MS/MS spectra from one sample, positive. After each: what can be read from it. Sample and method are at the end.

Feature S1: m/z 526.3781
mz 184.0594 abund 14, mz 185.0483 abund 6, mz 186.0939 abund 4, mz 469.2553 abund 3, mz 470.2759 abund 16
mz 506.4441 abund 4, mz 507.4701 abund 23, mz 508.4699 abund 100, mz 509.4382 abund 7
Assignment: Ion formula probably C26H55NO7P+. The selected precursor is its M+2 isotope peak. Observed at 23.9 min.

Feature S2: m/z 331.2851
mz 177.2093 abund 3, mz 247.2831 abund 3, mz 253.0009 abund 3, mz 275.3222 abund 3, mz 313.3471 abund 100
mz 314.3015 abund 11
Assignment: Ion formula probably C19H39O4+. A better scan would help confirm this. Some main peaks are unassigned, so the spectrum may be mixed. Observed at 24.9 min.

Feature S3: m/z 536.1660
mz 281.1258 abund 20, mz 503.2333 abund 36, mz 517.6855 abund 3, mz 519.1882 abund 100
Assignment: Likely siloxane background ion. A better scan would help confirm this. Observed at 26.3 min.

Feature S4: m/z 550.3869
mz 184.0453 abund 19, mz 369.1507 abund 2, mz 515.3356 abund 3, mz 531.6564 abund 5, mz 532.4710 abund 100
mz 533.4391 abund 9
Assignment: Ion formula probably C28H57NO7P+. Observed at 24.7 min.

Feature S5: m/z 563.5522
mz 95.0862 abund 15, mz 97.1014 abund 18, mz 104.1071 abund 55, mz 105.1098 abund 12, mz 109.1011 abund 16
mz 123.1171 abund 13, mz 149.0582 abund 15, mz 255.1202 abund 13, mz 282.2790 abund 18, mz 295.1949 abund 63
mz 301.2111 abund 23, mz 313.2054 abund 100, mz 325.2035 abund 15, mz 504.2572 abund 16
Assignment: By mass alone: 123.1171 C9H15+, 109.1011 C8H13+, 104.1071 C5H14NO+, 97.1014 C7H13+, 95.0862 C7H11+. Often a marker: 104.1071 (choline); isomers are possible. Observed at 24.9 min.

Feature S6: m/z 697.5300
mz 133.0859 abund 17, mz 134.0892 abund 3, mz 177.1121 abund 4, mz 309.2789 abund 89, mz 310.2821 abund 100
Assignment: C36H74NO11+; most likely C36H70O11 as [M+NH4]+. No structure assigned. The selected precursor is its M+1 isotope peak. Observed at 24.6 min.

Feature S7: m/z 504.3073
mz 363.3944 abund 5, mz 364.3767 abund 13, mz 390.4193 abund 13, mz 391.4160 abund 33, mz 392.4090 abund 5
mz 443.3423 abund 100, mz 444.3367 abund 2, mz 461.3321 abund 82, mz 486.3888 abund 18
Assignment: Ion formula C23H48NNaO7P+; adduct and structure open. A better scan would help confirm this. Some main peaks are unassigned, so the spectrum may be mixed. Observed at 24.5 min.

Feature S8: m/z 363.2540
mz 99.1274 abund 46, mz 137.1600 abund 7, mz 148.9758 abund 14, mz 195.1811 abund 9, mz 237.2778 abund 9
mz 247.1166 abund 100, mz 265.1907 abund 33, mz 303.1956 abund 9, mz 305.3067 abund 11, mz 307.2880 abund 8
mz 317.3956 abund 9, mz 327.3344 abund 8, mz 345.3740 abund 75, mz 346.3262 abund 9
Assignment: Ion formula C22H35O4+; adduct and structure open. A better scan would help confirm this. Some main peaks are unassigned, so the spectrum may be mixed. Observed at 26.2 min.

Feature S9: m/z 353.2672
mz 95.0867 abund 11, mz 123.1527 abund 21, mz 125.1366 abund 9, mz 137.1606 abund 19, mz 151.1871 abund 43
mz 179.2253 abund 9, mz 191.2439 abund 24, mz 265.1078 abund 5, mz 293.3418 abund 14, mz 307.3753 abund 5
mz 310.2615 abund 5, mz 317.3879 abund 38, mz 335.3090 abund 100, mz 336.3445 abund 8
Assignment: Ion formula probably C19H38NaO4+. Another ion of the same compound would help confirm this. Observed at 24.9 min.

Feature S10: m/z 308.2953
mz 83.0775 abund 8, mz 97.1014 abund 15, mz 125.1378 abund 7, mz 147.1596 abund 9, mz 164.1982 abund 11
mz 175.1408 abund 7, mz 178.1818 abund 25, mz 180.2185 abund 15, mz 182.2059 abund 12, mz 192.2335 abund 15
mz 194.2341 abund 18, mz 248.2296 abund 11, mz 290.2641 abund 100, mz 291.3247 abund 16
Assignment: Ion formula C20H38NO+; adduct and structure open. A better scan would help confirm this. Observed at 24.6 min.

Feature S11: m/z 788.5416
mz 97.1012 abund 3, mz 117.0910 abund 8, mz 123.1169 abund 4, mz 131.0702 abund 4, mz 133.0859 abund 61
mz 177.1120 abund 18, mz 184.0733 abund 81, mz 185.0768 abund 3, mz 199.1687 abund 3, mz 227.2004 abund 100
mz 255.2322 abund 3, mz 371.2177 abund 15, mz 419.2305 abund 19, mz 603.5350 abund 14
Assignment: Probably PS 36:2, C42H78NO10P, as [M+H]+. Observed at 25.9 min.
Peak assignments: 603.5350 C39H71O4+; 371.2177 C16H36O7P+; 227.2004 C14H27O2+; 184.0733 C5H15NO4P+; 123.1169 C9H15+; 117.0910 C6H13O2+

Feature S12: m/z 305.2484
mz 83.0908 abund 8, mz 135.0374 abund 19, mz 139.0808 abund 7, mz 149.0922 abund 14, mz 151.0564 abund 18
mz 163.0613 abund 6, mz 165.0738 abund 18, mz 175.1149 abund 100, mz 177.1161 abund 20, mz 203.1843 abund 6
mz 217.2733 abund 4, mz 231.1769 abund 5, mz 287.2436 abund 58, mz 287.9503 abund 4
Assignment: Ion formula probably C20H33O2+. A better scan would help confirm this. Some main peaks are unassigned, so the spectrum may be mixed. Observed at 25.7 min.

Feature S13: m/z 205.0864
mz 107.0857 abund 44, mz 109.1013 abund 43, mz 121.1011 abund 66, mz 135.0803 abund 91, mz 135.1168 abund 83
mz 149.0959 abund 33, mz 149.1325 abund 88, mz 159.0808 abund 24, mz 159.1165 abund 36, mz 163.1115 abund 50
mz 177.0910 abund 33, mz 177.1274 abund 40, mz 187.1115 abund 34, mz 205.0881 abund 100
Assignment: Ion formula C12H13O3+; adduct and structure open. Observed at 25.6 min.

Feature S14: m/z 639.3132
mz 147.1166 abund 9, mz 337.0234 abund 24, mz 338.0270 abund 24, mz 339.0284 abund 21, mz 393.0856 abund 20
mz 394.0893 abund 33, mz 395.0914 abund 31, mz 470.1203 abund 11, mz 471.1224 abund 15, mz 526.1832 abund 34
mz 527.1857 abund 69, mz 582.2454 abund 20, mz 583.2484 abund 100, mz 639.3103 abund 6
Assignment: Precursor loses C4H8 to 583.2484. By mass alone: 147.1166 C11H15+. Observed at 24.5 min.

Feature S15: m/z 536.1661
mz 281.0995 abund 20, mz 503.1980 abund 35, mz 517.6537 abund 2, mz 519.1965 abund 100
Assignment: Likely siloxane background ion. A better scan would help confirm this. Observed at 25.3 min.

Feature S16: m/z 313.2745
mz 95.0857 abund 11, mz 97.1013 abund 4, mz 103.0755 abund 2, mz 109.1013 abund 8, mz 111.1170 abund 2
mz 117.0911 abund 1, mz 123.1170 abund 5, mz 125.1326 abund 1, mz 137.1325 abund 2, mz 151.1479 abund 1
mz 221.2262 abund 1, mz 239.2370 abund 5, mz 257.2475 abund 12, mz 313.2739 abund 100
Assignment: Probably MG 16:0, C19H38O4, as [M+H-H2O]+. Observed at 24.9 min.
Peak assignments: 313.2739 precursor; 257.2475 C16H33O2+ (C3H4O lost); 239.2370 C16H31O+ (C3H6O2 lost); 221.2262 C16H29+ (C3H8O3 lost); 151.1479 C11H19+; 137.1325 C10H17+; 125.1326 C9H17+; 123.1170 C9H15+; 117.0911 C6H13O2+; 111.1170 C8H15+; 109.1013 C8H13+; 103.0755 C5H11O2+; 97.1013 C7H13+; 95.0857 C7H11+

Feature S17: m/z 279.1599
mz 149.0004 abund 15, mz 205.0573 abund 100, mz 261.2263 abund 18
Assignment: Ion formula C16H23O4+; adduct and structure open. A better scan would help confirm this. Some main peaks are unassigned, so the spectrum may be mixed. Observed at 26.0 min.

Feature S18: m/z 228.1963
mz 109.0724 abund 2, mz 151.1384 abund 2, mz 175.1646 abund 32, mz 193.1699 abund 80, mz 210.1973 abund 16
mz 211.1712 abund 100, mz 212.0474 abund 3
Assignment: Ion formula C13H26NO2+; adduct and structure open. A better scan would help confirm this. Some main peaks are unassigned, so the spectrum may be mixed. Observed at 26.4 min.

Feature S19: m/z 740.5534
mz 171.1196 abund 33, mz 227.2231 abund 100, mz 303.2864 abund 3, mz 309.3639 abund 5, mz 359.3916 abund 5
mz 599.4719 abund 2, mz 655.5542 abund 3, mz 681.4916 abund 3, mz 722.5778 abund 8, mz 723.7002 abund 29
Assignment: Ion formula probably C38H78NO12+. A better scan would help confirm this. Observed at 26.1 min.

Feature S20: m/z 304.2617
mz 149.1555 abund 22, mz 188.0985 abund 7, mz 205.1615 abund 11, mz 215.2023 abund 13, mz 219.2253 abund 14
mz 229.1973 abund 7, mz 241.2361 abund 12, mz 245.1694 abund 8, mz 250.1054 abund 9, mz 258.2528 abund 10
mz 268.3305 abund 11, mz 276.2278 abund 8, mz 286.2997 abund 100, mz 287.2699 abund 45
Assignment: Ion formula probably C18H35NNaO+. Another ion of the same compound would help confirm this. Observed at 24.6 min.

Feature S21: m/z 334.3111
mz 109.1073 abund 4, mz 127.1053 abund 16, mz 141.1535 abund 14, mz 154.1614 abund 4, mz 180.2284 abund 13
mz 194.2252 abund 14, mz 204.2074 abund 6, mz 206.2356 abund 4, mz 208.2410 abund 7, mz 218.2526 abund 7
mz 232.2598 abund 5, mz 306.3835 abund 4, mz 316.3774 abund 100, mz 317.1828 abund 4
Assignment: Ion formula C22H40NO+; adduct and structure open. A better scan would help confirm this. Some main peaks are unassigned, so the spectrum may be mixed. Observed at 25.4 min.

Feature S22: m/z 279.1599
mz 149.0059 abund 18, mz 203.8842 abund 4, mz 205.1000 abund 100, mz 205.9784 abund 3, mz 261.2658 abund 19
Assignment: Ion formula C16H23O4+; adduct and structure open. A better scan would help confirm this. Observed at 24.9 min.

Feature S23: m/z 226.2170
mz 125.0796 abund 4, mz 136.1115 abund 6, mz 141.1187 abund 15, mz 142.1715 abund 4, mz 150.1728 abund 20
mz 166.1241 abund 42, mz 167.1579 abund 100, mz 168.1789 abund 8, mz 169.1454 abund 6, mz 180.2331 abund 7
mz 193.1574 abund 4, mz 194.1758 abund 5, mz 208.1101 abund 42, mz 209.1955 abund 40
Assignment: Ion formula probably C14H28NO+. A better scan would help confirm this. Some main peaks are unassigned, so the spectrum may be mixed. Observed at 25.7 min.

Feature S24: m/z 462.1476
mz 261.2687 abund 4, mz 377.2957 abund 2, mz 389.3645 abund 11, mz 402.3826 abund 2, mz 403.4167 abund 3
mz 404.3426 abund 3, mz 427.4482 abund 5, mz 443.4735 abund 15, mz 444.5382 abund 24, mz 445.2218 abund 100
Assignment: Ion formula probably C22H30ClNNaO4S+. A better scan would help confirm this. Some main peaks are unassigned, so the spectrum may be mixed. Observed at 26.2 min.

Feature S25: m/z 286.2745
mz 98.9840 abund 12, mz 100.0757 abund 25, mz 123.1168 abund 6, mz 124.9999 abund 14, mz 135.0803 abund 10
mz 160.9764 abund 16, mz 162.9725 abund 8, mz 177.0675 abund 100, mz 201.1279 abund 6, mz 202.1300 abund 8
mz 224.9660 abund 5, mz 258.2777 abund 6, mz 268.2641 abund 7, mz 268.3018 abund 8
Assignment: C17H36NO2+; most likely C17H35NO2 as [M+H]+. No structure assigned. Observed at 25.5 min.

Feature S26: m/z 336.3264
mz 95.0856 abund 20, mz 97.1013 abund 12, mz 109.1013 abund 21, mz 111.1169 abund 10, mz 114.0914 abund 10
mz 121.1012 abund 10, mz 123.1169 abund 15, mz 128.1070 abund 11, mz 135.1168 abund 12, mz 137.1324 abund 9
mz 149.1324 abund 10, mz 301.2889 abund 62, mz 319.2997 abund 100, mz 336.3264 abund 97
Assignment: Ion formula C22H42NO+; adduct and structure open. Observed at 24.3 min.
Peak assignments: 336.3264 precursor; 319.2997 C22H39O+ (NH3 lost); 301.2889 C22H37+ (H2O + NH3 lost); 149.1324 C11H17+; 137.1324 C10H17+; 135.1168 C10H15+; 128.1070 C7H14NO+; 123.1169 C9H15+; 121.1012 C9H13+; 114.0914 C6H12NO+; 111.1169 C8H15+; 109.1013 C8H13+; 97.1013 C7H13+; 95.0856 C7H11+

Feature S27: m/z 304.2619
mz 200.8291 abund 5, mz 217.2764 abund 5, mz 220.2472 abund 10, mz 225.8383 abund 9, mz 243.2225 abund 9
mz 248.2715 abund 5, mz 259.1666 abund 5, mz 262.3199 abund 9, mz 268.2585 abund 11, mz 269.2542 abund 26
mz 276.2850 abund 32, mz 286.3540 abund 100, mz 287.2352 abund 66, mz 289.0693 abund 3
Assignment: Ion formula probably C18H35NNaO+. Another ion of the same compound would help confirm this. Observed at 25.7 min.

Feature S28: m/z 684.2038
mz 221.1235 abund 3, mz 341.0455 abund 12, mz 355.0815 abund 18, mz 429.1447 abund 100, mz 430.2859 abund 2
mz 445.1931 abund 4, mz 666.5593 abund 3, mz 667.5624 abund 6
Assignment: Likely siloxane background ion. A better scan would help confirm this. Observed at 25.9 min.

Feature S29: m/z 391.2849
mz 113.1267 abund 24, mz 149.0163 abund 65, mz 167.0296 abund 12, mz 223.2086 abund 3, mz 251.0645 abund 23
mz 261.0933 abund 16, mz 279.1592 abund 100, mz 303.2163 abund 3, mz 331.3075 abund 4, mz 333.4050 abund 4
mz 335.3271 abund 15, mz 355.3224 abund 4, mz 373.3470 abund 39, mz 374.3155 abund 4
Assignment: Ion formula probably C24H39O4+. Some main peaks are unassigned, so the spectrum may be mixed. Observed at 25.3 min.

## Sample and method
Source: Homo sapiens
Mass spectrometer: LTQ Orbitrap Velos
Study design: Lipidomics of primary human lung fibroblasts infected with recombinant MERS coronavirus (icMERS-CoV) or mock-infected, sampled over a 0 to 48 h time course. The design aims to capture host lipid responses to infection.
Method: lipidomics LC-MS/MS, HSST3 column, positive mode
Material: primary lung fibroblasts
Time: 48 h
Treatment: icMERS-CoV infection
Data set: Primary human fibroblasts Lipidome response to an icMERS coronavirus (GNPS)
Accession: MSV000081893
